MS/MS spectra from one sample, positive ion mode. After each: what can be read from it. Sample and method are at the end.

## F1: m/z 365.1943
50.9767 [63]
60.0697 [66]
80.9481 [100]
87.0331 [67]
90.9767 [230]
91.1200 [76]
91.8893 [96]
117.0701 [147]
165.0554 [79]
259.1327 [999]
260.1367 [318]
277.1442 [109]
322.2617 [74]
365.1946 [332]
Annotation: Best ion formula, uncertain: C20H29O6+. This scan alone may not settle the call. Estimated probability 0.83. Retention 3.6 min.
Peak assignments: m/z 365.1946 C20H29O6+ (precursor); m/z 277.1442 C16H21O4+ loss of C4H8O2; m/z 259.1327 C16H19O3+; m/z 165.0554 C9H9O3+; m/z 117.0701 C9H9+

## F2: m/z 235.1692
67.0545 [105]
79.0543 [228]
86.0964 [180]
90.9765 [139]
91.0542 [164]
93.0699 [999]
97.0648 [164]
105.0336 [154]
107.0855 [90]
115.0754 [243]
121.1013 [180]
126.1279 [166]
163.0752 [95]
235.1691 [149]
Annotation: Low-mass fragments fit 126.1279 C8H16N+, 121.1013 C9H13+, 115.0754 C6H11O2+, 107.0855 C8H11+, 97.0648 C6H9O+, 93.0699 C7H9+, 91.0542 C7H7+, 86.0964 C5H12N+, 79.0543 C6H7+, 67.0545 C5H7+. Often a marker: 91.0542 (benzyl or tropylium), 86.0964 (leucine or isoleucine immonium); isomers are possible. Retention 4.1 min.

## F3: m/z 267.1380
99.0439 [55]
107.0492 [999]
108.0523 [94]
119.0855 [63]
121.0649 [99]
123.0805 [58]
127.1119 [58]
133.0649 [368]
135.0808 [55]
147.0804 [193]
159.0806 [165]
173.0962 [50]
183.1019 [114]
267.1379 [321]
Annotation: C18H19O2+; most likely C18H18O2 as [M+H]+. No structure assigned. Estimated probability 0.75. Retention 3.4 min.
Peak assignments: m/z 267.1379 C18H19O2+ (precursor); m/z 173.0962 C12H13O+ loss of C6H6O; m/z 159.0806 C11H11O+; m/z 147.0804 C10H11O+; m/z 135.0808 C9H11O+; m/z 133.0649 C9H9O+; m/z 123.0805 C8H11O+; m/z 121.0649 C8H9O+; m/z 119.0855 C9H11+; m/z 107.0492 C7H7O+; m/z 99.0439 C5H7O2+
Ranked candidates for C18H18O2 [M+H]+: 4b,5,6,10b,11,12-hexahydrochrysene-2,8-diol, Oc1ccc2c(c1)CCC1c3ccc(O)cc3CCC21 (0.08); Oc1ccc2c(c1)CCC1(C2)Cc2ccc(O)cc2C1 (0.05); Oc1ccc2c(c1)CC1(CC2)Cc2ccc(O)cc2C1 (0.04); not listed (0.83)

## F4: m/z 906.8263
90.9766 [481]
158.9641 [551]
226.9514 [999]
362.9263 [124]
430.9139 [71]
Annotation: Reads as salt cluster ion (C13H9O22F6Na12+). This scan alone may not settle the call. Estimated probability 0.70. Retention 8.2 min.

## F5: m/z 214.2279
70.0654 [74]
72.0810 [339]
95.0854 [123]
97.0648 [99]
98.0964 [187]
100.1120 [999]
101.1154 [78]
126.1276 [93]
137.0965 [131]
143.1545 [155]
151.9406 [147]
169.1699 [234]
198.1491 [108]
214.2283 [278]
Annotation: C12H28N3+; most likely C12H27N3 as [M+H]+. No structure assigned. Estimated probability 0.89. Retention 8.3 min.
Peak assignments: m/z 214.2283 C12H28N3+ (precursor); m/z 169.1699 C10H21N2+ loss of C2H7N; m/z 143.1545 C8H19N2+ loss of C4H9N; m/z 126.1276 C8H16N+ loss of C4H12N2; m/z 100.1120 C6H14N+; m/z 98.0964 C6H12N+; m/z 95.0854 C7H11+; m/z 72.0810 C4H10N+; m/z 70.0654 C4H8N+

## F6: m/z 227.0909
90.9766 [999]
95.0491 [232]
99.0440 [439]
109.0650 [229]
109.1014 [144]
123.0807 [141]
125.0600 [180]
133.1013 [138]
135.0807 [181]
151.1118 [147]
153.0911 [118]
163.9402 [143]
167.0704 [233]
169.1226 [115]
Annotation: Best ion formula, uncertain: C11H15O5+. Estimated probability 0.87. Retention 2.3 min.
Peak assignments: m/z 167.0704 C9H11O3+ loss of C2H4O2; m/z 153.0911 C9H13O2+ loss of C2H2O3; m/z 135.0807 C9H11O+ loss of C2H4O4; m/z 125.0600 C7H9O2+; m/z 123.0807 C8H11O+; m/z 109.1014 C8H13+; m/z 109.0650 C7H9O+; m/z 99.0440 C5H7O2+; m/z 95.0491 C6H7O+

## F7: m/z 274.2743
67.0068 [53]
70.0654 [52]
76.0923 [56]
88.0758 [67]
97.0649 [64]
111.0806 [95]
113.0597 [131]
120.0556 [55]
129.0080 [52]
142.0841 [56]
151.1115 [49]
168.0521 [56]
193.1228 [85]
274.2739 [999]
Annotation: Best ion formula, uncertain: C16H36NO2+. Retention 7.0 min.

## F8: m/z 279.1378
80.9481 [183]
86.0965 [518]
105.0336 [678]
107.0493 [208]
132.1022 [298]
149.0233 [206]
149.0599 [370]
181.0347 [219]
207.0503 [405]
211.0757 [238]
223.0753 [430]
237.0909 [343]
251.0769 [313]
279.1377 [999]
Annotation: Formula candidates: C11H23N2O4S+ (score 0.10, explains 60%). Losses from the precursor: C3H6 to 237.0909, C4H8 to 223.0753, C5H8 to 211.0757. Low-mass fragments fit 132.1022 C6H14NO2+, 107.0493 C7H7O+, 86.0965 C5H12N+. Often a marker: 86.0965 (leucine or isoleucine immonium); isomers are possible. Retention 3.2 min.

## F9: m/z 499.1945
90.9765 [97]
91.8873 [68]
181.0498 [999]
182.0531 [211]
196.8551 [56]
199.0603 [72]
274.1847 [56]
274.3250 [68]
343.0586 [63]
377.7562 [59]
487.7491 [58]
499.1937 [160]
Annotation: Best ion formula, uncertain: C25H32NaO9+. Another ion of the same compound would help confirm this. Estimated probability 0.69. Retention 2.9 min.
Peak assignments: m/z 499.1937 C25H32NaO9+ (precursor); m/z 199.0603 C9H11O5+; m/z 181.0498 C9H9O4+

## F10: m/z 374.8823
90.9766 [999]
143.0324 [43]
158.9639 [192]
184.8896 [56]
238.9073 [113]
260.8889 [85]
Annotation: Likely inorganic or metal-containing ion. Estimated probability 0.80. Retention 6.5 min.

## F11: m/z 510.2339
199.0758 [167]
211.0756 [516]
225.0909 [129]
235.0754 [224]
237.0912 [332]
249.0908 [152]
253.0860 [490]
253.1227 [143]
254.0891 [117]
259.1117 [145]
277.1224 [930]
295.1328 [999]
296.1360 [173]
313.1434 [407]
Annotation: C25H36NO10+; most likely C25H32O10 as [M+NH4]+. No structure assigned. Estimated probability 0.98. Retention 2.8 min.
Peak assignments: m/z 313.1434 C19H21O4+; m/z 277.1224 C19H17O2+; m/z 259.1117 C19H15O+; m/z 253.1227 C17H17O2+; m/z 253.0860 C16H13O3+; m/z 249.0908 C17H13O2+; m/z 237.0912 C16H13O2+; m/z 235.0754 C16H11O2+; m/z 225.0909 C15H13O2+; m/z 211.0756 C14H11O2+; m/z 199.0758 C13H11O2+

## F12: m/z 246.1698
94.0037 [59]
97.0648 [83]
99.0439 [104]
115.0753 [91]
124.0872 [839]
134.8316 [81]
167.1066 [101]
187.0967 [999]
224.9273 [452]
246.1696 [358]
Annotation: Best ion formula, uncertain: C12H24NO4+. Retention 1.0 min.

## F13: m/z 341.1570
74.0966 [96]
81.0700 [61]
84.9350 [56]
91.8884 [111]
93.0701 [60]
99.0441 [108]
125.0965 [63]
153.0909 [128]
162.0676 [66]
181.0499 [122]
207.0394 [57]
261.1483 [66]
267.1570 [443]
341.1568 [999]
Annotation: C15H26NaO7+; most likely C15H26O7 as [M+Na]+. No structure assigned. Another ion of the same compound would help confirm this. Estimated probability 0.80. Retention 3.0 min.
Peak assignments: m/z 341.1568 C15H26NaO7+ (precursor); m/z 267.1570 C13H24NaO4+ loss of C2H2O3; m/z 181.0499 C9H9O4+; m/z 162.0676 C10H10O2+•; m/z 153.0909 C9H13O2+; m/z 125.0965 C8H13O+; m/z 99.0441 C5H7O2+; m/z 93.0701 C7H9+; m/z 81.0700 C6H9+

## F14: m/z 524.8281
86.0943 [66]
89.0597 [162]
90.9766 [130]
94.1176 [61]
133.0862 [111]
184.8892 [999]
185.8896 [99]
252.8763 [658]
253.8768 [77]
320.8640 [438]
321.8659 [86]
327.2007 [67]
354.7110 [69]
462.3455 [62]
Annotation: Likely inorganic or metal-containing ion. This scan alone may not settle the call. Estimated probability 0.70. Retention 6.9 min.

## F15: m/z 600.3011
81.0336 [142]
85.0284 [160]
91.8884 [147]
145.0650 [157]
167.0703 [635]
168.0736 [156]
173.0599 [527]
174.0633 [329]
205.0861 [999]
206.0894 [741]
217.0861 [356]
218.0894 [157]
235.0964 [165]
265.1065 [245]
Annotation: Best ion formula, uncertain: C29H46NO12+. This scan alone may not settle the call. Estimated probability 0.78. Retention 2.9 min.
Peak assignments: m/z 265.1065 C14H17O5+; m/z 235.0964 C13H15O4+; m/z 217.0861 C13H13O3+; m/z 205.0861 C12H13O3+; m/z 173.0599 C11H9O2+; m/z 167.0703 C9H11O3+; m/z 145.0650 C10H9O+; m/z 85.0284 C4H5O2+; m/z 81.0336 C5H5O+

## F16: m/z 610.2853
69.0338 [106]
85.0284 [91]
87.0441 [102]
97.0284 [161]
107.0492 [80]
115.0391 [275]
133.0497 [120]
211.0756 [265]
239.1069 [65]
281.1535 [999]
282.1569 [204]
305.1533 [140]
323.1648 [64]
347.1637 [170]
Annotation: Tentatively Aceroside III, OCC1(O)COC(OCC2OC(OC3CCCCc4ccc(O)c(c4)Oc4ccc(cc4)CC3)C(O)C(O)C2O)C1O or a related isomer (C30H40O12, [M+NH4]+). Estimated probability 0.52. Retention 3.4 min.
Peak assignments: m/z 323.1648 C21H23O3+; m/z 305.1533 C21H21O2+; m/z 281.1535 C19H21O2+; m/z 239.1069 C16H15O2+; m/z 211.0756 C14H11O2+; m/z 133.0497 C5H9O4+; m/z 115.0391 C5H7O3+; m/z 107.0492 C7H7O+; m/z 97.0284 C5H5O2+; m/z 87.0441 C4H7O2+; m/z 85.0284 C4H5O2+; m/z 69.0338 C4H5O+
Ranked candidates for C30H40O12 [M+NH4]+: Aceroside III, OCC1(O)COC(OCC2OC(OC3CCCCc4ccc(O)c(c4)Oc4ccc(cc4)CC3)C(O)C(O)C2O)C1O (0.34); OCC1(O)COC(OCC2OC(OC3CCCCc4ccc(O)c(c4)Oc4cccc(c4)CC3)C(O)C(O)C2O)C1O (0.13); not listed (0.53)

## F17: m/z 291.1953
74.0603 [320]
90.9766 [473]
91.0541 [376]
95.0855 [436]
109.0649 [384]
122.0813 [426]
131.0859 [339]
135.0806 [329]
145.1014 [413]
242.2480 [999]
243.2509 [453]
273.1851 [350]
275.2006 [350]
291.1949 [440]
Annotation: Best ion formula, uncertain: C18H27O3+. Estimated probability 0.90. Retention 4.2 min.
Peak assignments: m/z 291.1949 C18H27O3+ (precursor); m/z 273.1851 C18H25O2+ loss of H2O; m/z 145.1014 C11H13+; m/z 135.0806 C9H11O+; m/z 131.0859 C10H11+; m/z 109.0649 C7H9O+; m/z 95.0855 C7H11+; m/z 91.0541 C7H7+

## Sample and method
Sample origin: Homo sapiens
Acquired on: Q Exactive
Preparation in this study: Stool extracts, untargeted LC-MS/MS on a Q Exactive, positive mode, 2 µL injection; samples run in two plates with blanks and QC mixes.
Study design: Stool metabolomics of people with schizophrenia in an aging study, measured by untargeted LC-MS in positive mode across two plates.
Sample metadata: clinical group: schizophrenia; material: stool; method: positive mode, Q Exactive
Study: Schizophrenia and aging study
